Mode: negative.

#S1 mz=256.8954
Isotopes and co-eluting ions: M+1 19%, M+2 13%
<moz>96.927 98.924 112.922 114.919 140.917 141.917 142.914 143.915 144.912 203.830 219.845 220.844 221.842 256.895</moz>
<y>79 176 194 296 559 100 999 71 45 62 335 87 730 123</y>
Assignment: Likely inorganic or metal-containing ion. Estimated probability 0.80. Elutes at 5.5 min. CE 40.

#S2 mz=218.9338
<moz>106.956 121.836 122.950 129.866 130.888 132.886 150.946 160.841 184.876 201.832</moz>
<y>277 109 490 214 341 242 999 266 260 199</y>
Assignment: Likely inorganic or metal-containing ion. Estimated probability 0.80. Elutes at 5.5 min. CE 40.

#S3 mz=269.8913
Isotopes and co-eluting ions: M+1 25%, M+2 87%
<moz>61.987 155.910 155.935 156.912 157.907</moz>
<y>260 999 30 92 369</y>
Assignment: Likely inorganic or metal-containing ion. Estimated probability 0.80. Elutes at 5.5 min. CE 40.

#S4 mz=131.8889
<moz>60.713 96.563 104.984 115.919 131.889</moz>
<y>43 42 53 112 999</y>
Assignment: Likely inorganic or metal-containing ion. A better scan would help confirm this. Estimated probability 0.78. Elutes at 5.6 min. CE 40.

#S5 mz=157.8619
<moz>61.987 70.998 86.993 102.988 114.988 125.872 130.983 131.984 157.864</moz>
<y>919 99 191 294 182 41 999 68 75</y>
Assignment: Likely inorganic or metal-containing ion. A better scan would help confirm this. Estimated probability 0.78. The spectrum may be mixed. Elutes at 5.6 min. CE 40.

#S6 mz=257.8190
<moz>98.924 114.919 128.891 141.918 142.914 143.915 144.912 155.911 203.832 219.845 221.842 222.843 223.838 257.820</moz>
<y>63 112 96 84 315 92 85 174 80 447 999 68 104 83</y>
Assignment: Likely inorganic or metal-containing ion. Estimated probability 0.80. Elutes at 5.6 min. CE 40.

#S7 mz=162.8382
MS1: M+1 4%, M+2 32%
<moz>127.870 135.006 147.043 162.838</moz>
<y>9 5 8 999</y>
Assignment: Likely inorganic or metal-containing ion. A better scan would help confirm this. Estimated probability 0.78. Elutes at 5.6 min. CE 40.

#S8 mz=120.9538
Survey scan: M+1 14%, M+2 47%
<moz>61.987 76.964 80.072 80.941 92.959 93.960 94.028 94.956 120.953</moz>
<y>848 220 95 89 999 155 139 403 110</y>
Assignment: Likely inorganic or metal-containing ion. Estimated probability 0.80. Elutes at 5.6 min. CE 40.

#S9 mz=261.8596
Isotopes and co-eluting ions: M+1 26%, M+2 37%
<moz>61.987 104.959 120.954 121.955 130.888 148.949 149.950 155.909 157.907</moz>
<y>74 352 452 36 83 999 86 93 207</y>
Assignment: Likely inorganic or metal-containing ion. Estimated probability 0.80. Elutes at 5.6 min. CE 40.

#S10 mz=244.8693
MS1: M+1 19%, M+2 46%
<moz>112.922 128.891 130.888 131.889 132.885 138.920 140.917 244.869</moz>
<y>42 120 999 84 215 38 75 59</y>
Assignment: Likely inorganic or metal-containing ion. Estimated probability 0.80. Elutes at 5.6 min. CE 40.

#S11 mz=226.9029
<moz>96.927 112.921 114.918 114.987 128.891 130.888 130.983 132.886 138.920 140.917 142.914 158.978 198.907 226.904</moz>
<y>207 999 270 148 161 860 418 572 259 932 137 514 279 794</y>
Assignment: Likely inorganic or metal-containing ion. Estimated probability 0.80. The spectrum may be mixed. Elutes at 5.6 min. CE 40.

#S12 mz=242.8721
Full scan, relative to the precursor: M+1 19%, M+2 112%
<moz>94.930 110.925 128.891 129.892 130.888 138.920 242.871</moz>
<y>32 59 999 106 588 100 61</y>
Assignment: Likely inorganic or metal-containing ion. Estimated probability 0.80. Elutes at 5.6 min. CE 40.

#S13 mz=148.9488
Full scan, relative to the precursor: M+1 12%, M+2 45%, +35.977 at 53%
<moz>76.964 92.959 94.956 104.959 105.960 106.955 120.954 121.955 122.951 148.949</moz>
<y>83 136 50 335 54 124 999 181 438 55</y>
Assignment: Likely inorganic or metal-containing ion. Estimated probability 0.80. Elutes at 5.6 min. CE 40.

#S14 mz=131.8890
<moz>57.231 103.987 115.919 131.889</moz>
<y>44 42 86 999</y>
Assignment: Likely inorganic or metal-containing ion. A better scan would help confirm this. Estimated probability 0.78. Elutes at 5.7 min. CE 40.

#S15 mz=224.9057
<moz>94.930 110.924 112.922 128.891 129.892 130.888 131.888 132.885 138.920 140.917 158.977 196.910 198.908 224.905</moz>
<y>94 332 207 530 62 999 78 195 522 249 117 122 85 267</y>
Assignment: Likely inorganic or metal-containing ion. Estimated probability 0.80. The spectrum may be mixed. Elutes at 5.7 min. CE 40.

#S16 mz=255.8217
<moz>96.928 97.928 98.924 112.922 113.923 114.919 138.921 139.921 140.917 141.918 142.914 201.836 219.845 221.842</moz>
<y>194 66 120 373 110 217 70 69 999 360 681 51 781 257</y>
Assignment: Likely inorganic or metal-containing ion. Estimated probability 0.80. The spectrum may be mixed. Elutes at 5.7 min. CE 40.

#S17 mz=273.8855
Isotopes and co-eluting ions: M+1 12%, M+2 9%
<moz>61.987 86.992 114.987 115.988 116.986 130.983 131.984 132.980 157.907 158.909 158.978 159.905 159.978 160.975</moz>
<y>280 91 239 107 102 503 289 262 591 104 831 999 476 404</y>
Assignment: Likely inorganic or metal-containing ion. Estimated probability 0.80. Elutes at 5.7 min. CE 40.

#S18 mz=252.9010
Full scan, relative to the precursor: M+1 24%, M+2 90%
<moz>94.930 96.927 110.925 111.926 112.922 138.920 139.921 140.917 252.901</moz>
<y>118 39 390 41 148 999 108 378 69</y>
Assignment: Likely inorganic or metal-containing ion. Estimated probability 0.80. Elutes at 5.7 min. CE 40.

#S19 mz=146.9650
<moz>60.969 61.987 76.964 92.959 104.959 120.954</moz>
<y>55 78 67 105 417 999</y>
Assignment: Likely inorganic or metal-containing ion. Estimated probability 0.80. Elutes at 5.7 min. CE 40.

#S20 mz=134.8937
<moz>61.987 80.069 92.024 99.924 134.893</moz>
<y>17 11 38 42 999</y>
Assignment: Likely inorganic or metal-containing ion. A better scan would help confirm this. Estimated probability 0.78. Elutes at 5.7 min. CE 40.

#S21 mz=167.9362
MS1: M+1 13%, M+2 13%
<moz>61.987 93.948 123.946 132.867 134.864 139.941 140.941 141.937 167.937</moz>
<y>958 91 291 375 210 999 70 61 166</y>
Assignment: Likely inorganic or metal-containing ion. Estimated probability 0.80. Elutes at 5.7 min. CE 40.

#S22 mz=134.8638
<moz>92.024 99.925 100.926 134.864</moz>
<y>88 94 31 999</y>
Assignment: Likely inorganic or metal-containing ion. Estimated probability 0.80. The spectrum may be mixed. Elutes at 5.7 min. CE 40.

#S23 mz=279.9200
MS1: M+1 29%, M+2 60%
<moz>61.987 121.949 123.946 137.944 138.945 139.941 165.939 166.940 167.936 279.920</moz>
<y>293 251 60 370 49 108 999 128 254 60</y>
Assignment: Likely inorganic or metal-containing ion. Estimated probability 0.80. Elutes at 5.7 min. CE 40.

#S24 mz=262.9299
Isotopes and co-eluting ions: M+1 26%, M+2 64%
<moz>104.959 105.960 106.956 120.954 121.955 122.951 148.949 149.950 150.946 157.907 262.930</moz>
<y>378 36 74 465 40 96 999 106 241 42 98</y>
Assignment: Likely inorganic or metal-containing ion. Estimated probability 0.80. Elutes at 5.7 min. CE 40.

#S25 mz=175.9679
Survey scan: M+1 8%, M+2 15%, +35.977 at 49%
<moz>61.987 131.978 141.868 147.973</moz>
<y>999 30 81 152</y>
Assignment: Likely inorganic or metal-containing ion. Estimated probability 0.80. Elutes at 5.7 min. CE 40.

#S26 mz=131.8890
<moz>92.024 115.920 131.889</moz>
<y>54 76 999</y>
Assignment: Likely inorganic or metal-containing ion. A better scan would help confirm this. Estimated probability 0.78. Elutes at 5.7 min. CE 40.

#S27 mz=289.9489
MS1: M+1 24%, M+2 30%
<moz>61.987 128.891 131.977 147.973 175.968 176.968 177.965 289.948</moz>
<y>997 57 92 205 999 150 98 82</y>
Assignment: Likely inorganic or metal-containing ion. Estimated probability 0.80. Elutes at 5.7 min. CE 40.

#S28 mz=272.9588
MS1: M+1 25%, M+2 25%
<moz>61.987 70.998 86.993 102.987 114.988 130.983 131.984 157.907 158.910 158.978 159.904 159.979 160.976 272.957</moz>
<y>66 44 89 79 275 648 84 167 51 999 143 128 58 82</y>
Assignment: Likely inorganic or metal-containing ion. Estimated probability 0.80. Elutes at 5.8 min. CE 40.

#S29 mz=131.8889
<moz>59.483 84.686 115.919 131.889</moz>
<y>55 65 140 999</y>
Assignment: Likely inorganic or metal-containing ion. A better scan would help confirm this. Estimated probability 0.78. Elutes at 5.8 min. CE 40.

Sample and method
Source: Homo sapiens
Instrument: Thermo Q Exactive HF-X Orbitrap
Preparation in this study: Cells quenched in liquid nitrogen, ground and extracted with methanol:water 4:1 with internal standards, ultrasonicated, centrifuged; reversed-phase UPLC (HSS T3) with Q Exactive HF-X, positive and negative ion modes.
Sample metadata: strain: SNU-668 Erastin-resistant; method: negative ion mode; material: gastric cancer cells; genotype: non-targeting control shRNA; chromatography: Reversed phase; ACQUITY UPLC HSS T3 (100 x 2.1 mm, 1.8 µm)
Dataset: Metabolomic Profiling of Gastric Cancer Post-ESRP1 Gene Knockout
